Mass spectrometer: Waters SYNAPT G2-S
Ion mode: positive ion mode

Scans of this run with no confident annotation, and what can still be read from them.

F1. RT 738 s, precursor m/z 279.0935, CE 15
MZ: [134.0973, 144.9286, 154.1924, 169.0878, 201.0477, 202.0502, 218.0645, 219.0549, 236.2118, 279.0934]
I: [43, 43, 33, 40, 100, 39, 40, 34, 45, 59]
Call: [M+H]+ of C18H15OP, probably Triphenylphosphine oxide, O=P(c1ccccc1)(c1ccccc1)c1ccccc1. Some main peaks are unassigned, so the spectrum may be mixed. The spectrum may be mixed.

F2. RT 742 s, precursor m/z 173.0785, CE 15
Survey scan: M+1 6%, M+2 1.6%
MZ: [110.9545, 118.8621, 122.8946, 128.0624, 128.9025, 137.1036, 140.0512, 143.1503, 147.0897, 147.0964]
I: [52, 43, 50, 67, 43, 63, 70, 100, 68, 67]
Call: No annotation.

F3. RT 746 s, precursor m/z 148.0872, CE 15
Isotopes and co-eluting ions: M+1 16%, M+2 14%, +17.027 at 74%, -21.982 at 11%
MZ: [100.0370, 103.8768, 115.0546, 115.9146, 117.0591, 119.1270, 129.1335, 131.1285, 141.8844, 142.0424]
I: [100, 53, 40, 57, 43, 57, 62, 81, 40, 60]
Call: Ion formula probably C8H10N3+. This scan alone may not settle the call. Some main peaks are unassigned, so the spectrum may be mixed.

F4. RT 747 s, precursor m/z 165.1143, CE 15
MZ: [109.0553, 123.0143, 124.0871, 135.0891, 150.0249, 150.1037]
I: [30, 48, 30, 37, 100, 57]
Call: Composition C8H13N4+; not identified further. This scan alone may not settle the call. Some main peaks are unassigned, so the spectrum may be mixed. The spectrum may be mixed.

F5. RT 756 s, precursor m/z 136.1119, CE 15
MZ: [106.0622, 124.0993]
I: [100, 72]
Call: Ion formula probably C9H14N+. This scan alone may not settle the call. Some main peaks are unassigned, so the spectrum may be mixed. The spectrum may be mixed.

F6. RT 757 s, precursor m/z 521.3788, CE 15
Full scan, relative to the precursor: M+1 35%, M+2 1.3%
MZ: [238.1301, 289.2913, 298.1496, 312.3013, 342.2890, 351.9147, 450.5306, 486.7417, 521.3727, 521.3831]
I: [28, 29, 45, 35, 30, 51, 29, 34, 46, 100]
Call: Ion formula probably C29H54NaO6+. This scan alone may not settle the call. Some main peaks are unassigned, so the spectrum may be mixed.

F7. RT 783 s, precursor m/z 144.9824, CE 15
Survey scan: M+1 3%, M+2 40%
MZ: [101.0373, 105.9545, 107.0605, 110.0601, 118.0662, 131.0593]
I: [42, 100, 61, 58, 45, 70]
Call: Ion formula probably C5H2N2NaS+. This scan alone may not settle the call. Some main peaks are unassigned, so the spectrum may be mixed.

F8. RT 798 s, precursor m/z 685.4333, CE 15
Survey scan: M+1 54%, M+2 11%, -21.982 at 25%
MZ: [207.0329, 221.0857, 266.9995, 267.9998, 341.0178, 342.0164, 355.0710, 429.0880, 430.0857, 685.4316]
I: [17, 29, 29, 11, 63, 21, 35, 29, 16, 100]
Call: Likely siloxane background ion.

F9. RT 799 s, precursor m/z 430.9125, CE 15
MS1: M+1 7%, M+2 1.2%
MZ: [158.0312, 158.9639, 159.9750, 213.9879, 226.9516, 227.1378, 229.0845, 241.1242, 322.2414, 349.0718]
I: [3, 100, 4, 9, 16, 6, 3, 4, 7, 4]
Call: Reads as salt cluster ion (C6O6F9Na4+). This scan alone may not settle the call.

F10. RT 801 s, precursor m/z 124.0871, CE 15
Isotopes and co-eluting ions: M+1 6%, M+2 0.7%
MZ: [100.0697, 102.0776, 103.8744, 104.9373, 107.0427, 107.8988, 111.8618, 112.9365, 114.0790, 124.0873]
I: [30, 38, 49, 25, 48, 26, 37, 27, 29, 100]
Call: Ion formula probably C6H10N3+. May be an in-source fragment. Some main peaks are unassigned, so the spectrum may be mixed.

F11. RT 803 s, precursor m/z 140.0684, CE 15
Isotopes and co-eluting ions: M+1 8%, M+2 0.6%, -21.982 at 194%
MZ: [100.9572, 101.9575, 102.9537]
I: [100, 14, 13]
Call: Likely inorganic or metal-containing ion.

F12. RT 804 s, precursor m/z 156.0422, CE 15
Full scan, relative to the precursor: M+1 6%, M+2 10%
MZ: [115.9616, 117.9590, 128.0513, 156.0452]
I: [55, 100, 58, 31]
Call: Ion formula probably C5H11KNO2+. Another ion of the same compound would help confirm this. Some main peaks are unassigned, so the spectrum may be mixed.

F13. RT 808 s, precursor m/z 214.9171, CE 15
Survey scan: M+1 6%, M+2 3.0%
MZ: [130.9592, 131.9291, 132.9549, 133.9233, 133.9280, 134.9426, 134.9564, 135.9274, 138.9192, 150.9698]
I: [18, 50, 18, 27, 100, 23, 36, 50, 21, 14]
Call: Likely inorganic or metal-containing ion. This scan alone may not settle the call.

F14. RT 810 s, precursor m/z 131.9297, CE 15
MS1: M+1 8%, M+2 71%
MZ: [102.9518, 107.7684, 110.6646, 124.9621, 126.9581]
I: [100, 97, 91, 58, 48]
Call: Likely inorganic or metal-containing ion. This scan alone may not settle the call.

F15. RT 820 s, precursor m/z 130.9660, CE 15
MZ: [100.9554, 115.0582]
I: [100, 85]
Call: Likely inorganic or metal-containing ion. This scan alone may not settle the call. The spectrum may be mixed.

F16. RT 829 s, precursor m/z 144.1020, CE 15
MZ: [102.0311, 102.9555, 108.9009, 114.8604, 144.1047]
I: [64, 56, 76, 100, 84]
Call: Ion formula probably C7H14NO2+. Some main peaks are unassigned, so the spectrum may be mixed. The spectrum may be mixed.

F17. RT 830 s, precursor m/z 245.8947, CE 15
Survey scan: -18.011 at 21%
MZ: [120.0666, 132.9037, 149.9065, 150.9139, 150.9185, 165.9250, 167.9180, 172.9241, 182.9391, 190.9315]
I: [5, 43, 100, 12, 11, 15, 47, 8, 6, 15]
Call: Likely inorganic or metal-containing ion.

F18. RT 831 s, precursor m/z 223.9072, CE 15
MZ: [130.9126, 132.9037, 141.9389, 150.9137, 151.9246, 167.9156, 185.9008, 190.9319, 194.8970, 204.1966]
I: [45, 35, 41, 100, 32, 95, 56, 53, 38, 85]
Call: Likely inorganic or metal-containing ion. This scan alone may not settle the call.

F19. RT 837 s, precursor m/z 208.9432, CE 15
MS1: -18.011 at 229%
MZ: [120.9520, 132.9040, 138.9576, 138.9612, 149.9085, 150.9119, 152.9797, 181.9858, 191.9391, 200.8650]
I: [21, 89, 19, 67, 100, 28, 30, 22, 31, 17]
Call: Likely inorganic or metal-containing ion. This scan alone may not settle the call.

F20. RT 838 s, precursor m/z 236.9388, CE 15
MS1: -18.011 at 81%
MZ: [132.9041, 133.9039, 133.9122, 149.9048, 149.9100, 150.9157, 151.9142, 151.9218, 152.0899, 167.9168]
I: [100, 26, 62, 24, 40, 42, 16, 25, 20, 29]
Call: Likely inorganic or metal-containing ion. This scan alone may not settle the call.

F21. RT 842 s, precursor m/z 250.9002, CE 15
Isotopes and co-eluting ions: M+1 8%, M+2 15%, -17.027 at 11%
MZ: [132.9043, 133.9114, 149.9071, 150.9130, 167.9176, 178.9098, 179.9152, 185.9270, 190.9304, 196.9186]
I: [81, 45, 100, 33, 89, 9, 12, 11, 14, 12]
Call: Likely inorganic or metal-containing ion.

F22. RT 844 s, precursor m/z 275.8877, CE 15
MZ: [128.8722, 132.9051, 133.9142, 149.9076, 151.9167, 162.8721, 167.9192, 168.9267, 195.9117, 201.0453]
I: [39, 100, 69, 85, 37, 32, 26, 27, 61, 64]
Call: Likely inorganic or metal-containing ion. This scan alone may not settle the call. The spectrum may be mixed.

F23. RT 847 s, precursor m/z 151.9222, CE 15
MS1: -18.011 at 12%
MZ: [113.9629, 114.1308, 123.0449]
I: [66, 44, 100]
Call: Likely inorganic or metal-containing ion. This scan alone may not settle the call.

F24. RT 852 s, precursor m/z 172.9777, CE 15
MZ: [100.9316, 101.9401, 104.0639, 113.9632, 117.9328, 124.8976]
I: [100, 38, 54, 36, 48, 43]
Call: Likely inorganic or metal-containing ion. The spectrum may be mixed.

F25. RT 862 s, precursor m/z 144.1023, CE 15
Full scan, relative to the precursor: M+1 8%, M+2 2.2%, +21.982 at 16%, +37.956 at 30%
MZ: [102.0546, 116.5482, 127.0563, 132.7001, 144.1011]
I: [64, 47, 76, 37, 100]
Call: Ion formula probably C7H14NO2+. This scan alone may not settle the call.

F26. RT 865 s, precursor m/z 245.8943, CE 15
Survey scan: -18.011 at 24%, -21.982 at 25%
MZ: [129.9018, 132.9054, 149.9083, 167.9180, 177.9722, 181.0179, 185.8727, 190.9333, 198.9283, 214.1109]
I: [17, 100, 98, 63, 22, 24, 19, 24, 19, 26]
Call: Likely inorganic or metal-containing ion. This scan alone may not settle the call.

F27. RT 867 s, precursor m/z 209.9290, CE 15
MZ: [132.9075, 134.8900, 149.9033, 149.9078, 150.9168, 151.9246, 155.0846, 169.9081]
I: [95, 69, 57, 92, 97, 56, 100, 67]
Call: Likely inorganic or metal-containing ion. This scan alone may not settle the call. The spectrum may be mixed.

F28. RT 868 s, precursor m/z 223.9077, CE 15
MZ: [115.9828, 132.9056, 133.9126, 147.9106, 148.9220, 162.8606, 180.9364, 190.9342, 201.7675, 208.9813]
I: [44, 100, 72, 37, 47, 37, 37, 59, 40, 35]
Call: Likely inorganic or metal-containing ion. This scan alone may not settle the call.

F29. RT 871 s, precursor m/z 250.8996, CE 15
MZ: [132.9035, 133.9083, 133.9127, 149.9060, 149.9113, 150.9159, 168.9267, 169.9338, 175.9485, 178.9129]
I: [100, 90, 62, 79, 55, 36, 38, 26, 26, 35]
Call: Likely inorganic or metal-containing ion. This scan alone may not settle the call. The spectrum may be mixed.

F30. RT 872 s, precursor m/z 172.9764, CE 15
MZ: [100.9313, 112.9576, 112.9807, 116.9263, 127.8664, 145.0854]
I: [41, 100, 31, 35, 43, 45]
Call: Likely inorganic or metal-containing ion. This scan alone may not settle the call. The spectrum may be mixed.

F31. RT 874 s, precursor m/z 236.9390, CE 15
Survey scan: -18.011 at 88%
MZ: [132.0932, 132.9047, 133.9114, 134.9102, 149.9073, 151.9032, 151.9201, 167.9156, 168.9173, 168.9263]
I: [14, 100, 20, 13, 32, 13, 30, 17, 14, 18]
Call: Likely inorganic or metal-containing ion.

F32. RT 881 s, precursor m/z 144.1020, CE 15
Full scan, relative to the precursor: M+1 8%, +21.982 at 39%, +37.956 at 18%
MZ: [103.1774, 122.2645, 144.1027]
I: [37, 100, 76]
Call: Ion formula probably C7H14NO2+. This scan alone may not settle the call. Some main peaks are unassigned, so the spectrum may be mixed.

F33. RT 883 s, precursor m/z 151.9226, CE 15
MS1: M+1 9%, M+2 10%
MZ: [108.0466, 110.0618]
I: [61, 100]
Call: Likely inorganic or metal-containing ion. This scan alone may not settle the call.

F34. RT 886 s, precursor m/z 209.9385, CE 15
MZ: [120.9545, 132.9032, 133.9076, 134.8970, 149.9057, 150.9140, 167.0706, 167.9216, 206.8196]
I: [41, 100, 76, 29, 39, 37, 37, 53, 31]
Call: Likely inorganic or metal-containing ion. This scan alone may not settle the call. The spectrum may be mixed.
